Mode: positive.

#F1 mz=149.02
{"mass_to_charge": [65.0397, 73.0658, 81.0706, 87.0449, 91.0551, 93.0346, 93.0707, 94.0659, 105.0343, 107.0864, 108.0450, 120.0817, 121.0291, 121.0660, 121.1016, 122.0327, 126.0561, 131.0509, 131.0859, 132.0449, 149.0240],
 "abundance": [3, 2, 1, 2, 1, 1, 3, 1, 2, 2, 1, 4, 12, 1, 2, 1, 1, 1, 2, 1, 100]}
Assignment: Fragments with one fitting formula: 65.0397 C5H5+. Retention time: 98 s.

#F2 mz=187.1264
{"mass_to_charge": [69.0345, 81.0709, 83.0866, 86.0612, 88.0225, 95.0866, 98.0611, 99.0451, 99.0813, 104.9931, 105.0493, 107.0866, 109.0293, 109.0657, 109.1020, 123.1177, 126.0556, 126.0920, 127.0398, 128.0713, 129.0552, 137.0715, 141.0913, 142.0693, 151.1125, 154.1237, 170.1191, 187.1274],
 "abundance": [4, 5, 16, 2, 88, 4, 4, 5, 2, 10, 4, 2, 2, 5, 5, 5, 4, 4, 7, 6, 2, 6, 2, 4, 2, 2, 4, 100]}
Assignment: Fragments with one fitting formula: 123.1177 C9H15+, 109.1020 C8H13+, 95.0866 C7H11+, 83.0866 C6H11+, 81.0709 C6H9+. Retention time: 98 s.

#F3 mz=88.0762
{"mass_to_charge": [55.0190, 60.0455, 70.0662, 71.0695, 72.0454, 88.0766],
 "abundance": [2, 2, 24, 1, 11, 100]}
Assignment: Fragments with one fitting formula: 72.0454 C3H6NO+, 70.0662 C4H8N+, 60.0455 C2H6NO+. Retention time: 99 s.

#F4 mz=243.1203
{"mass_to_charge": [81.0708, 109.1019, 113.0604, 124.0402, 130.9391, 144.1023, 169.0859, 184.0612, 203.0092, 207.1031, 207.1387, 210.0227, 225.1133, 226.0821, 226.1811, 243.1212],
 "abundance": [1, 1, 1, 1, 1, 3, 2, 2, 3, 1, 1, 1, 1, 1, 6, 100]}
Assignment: Fragments with one fitting formula: 81.0708 C6H9+. Retention time: 100 s.

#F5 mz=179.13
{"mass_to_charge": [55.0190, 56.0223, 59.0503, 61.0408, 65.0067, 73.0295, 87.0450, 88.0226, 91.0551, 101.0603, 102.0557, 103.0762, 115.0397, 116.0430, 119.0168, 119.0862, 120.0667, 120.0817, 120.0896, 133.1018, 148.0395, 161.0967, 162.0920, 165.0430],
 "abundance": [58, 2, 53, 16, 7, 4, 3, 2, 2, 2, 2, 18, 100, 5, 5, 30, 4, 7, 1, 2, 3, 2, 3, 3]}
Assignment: Fragments with one fitting formula: 120.0817 C8H10N+, 119.0862 C9H11+, 103.0762 C5H11O2+, 59.0503 C3H7O+. Retention time: 101 s.

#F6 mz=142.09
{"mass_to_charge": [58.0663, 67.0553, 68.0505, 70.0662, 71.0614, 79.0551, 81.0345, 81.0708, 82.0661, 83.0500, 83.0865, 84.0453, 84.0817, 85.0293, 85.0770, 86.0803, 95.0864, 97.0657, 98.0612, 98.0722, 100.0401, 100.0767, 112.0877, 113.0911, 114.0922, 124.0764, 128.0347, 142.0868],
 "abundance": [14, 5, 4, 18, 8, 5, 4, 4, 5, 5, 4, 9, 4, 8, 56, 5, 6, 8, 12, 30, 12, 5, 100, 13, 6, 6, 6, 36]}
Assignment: Not annotated. Retention time: 102 s.

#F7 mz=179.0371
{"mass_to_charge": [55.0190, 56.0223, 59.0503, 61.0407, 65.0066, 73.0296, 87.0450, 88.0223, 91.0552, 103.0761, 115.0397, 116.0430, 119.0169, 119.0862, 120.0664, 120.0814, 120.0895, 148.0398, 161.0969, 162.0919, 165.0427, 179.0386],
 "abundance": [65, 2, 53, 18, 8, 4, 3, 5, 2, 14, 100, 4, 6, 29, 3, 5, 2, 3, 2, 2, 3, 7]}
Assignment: Fragments with one fitting formula: 115.0397 C5H7O3+, 103.0761 C5H11O2+, 59.0503 C3H7O+. Retention time: 103 s.

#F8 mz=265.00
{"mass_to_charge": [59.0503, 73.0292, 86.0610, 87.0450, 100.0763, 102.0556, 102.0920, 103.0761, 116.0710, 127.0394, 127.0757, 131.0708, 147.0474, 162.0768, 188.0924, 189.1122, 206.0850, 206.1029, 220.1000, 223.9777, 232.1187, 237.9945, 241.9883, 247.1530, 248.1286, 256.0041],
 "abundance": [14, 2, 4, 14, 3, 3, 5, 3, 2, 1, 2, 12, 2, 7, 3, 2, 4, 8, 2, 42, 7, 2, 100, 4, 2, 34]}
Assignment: Fragments with one fitting formula: 59.0503 C3H7O+. Retention time: 103 s.

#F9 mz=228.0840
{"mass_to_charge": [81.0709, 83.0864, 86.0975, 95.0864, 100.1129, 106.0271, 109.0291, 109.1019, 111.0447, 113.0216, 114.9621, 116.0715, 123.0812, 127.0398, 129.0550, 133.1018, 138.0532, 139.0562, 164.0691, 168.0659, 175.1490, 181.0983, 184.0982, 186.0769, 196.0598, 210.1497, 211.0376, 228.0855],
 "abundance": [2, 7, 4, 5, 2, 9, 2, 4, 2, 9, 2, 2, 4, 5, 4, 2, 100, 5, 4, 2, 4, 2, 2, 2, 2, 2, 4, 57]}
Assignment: No confident match or formula. Retention time: 103 s.

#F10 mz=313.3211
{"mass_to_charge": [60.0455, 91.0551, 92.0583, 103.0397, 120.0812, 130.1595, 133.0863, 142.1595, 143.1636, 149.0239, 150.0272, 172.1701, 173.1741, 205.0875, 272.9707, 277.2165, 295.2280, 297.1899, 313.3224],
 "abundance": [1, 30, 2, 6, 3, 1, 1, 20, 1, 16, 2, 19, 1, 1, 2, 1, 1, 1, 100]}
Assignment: Fragments with one fitting formula: 142.1595 C9H20N+, 103.0397 C4H7O3+, 91.0551 C7H7+. Retention time: 104 s.

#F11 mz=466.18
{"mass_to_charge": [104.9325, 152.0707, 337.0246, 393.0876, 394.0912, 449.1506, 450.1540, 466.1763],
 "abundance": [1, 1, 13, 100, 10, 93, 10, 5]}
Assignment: Not annotated. Retention time: 110 s.

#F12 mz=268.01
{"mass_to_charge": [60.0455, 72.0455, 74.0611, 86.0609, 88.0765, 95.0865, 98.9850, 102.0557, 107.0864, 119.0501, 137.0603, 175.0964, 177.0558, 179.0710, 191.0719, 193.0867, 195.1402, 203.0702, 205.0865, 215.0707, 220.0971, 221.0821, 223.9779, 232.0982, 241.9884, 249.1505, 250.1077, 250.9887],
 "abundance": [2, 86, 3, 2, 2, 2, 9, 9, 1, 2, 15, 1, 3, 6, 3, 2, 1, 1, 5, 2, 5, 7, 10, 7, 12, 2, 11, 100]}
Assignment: Reads as inorganic or metal-containing ion. A better scan would help confirm this. Confidence 0.78. Retention time: 113 s.

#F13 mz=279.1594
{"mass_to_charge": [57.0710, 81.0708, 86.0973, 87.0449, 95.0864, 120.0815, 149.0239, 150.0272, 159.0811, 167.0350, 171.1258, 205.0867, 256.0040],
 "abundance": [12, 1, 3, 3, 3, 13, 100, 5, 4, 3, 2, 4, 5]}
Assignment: Fragments with one fitting formula: 120.0815 C8H10N+, 57.0710 C4H9+. Retention time: 113 s.

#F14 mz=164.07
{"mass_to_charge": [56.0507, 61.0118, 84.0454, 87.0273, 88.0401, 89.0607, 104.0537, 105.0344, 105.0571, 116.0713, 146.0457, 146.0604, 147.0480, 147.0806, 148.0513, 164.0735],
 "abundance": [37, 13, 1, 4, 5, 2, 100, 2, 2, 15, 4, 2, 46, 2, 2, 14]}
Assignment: Fragments with one fitting formula: 116.0713 C5H10NO2+, 88.0401 C3H6NO2+. Retention time: 114 s.

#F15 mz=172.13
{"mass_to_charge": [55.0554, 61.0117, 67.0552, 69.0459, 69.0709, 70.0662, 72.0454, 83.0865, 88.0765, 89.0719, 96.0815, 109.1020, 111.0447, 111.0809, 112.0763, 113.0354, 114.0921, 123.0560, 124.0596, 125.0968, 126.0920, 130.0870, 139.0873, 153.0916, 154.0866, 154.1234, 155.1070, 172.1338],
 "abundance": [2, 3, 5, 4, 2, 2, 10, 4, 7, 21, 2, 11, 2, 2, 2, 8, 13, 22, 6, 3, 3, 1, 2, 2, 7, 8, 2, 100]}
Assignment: Not annotated. Retention time: 117 s.

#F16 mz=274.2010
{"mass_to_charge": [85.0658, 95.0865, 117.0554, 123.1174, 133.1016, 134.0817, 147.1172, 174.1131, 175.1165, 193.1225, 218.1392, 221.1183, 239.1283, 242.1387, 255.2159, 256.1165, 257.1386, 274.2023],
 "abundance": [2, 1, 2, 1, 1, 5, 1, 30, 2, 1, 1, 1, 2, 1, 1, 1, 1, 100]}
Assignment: Fragments with one fitting formula: 134.0817 C5H12NO3+, 117.0554 C5H9O3+, 85.0658 C5H9O+. Retention time: 118 s.

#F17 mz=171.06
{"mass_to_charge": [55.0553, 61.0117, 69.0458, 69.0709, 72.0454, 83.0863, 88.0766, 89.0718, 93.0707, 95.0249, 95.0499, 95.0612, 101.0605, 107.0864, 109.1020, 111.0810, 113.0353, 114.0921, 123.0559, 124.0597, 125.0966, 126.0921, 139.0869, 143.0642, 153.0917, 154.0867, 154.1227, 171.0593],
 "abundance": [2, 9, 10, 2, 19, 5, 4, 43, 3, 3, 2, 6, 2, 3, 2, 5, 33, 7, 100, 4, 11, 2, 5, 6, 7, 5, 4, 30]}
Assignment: Fragments with one fitting formula: 123.0559 C6H7N2O+, 111.0810 C7H11O+, 95.0612 C5H7N2+, 83.0863 C6H11+, 72.0454 C3H6NO+, 69.0458 C3H5N2+. Retention time: 118 s.

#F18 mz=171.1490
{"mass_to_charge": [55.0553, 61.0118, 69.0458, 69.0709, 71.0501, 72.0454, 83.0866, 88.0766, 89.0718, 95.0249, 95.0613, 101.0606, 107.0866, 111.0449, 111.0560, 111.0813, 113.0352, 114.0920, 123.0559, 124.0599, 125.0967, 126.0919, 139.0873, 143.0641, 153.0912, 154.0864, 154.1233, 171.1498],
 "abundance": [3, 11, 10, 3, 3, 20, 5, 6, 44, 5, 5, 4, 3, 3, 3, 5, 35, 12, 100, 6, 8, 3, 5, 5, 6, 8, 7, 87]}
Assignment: Fragments with one fitting formula: 154.1233 C9H16NO+, 125.0967 C8H13O+, 114.0920 C6H12NO+, 111.0813 C7H11O+, 89.0718 C3H9N2O+, 88.0766 C4H10NO+, 83.0866 C6H11+, 72.0454 C3H6NO+, 69.0458 C3H5N2+. Retention time: 119 s.

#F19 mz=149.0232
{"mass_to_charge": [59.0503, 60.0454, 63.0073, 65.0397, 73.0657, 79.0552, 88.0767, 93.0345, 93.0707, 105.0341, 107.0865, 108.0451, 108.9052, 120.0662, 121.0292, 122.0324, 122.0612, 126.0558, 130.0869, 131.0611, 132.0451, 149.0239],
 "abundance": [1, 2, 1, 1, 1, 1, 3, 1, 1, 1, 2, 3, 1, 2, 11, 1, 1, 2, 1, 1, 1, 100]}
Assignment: Fragments with one fitting formula: 93.0345 C6H5O+, 65.0397 C5H5+, 60.0454 C2H6NO+. Retention time: 119 s.

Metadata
Organism or sample type: Avena barbata
Instrument: Q Exactive
Preparation in this study: Root exudates extracted with methanol; LC-MS/MS on Q Exactive in positive ionization mode.
Sample: material: root exudate; extract: methanol; method: positive mode, MS/MS, Q Exactive; setting: hydroponic culture; time: 6 weeks
Data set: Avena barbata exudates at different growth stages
Tags: Plant exudates, LCMS, Avena
